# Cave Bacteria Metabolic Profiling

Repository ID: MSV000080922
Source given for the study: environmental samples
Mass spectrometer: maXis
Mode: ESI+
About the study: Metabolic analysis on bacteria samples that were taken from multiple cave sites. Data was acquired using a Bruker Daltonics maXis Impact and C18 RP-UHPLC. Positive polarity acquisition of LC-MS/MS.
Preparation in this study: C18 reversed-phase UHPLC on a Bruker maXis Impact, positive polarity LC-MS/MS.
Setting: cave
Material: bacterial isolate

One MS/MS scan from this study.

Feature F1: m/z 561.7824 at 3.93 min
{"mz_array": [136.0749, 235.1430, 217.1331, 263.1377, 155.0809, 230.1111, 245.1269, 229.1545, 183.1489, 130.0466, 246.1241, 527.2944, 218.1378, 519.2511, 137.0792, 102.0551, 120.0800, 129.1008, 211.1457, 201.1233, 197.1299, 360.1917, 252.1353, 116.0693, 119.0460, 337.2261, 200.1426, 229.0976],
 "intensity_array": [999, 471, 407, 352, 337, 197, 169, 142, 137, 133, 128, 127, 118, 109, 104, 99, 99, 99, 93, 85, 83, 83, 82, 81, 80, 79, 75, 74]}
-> By mass alone: 116.0693 C5H10NO2+, 102.0551 C4H8NO2+. Formula: undetermined. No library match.
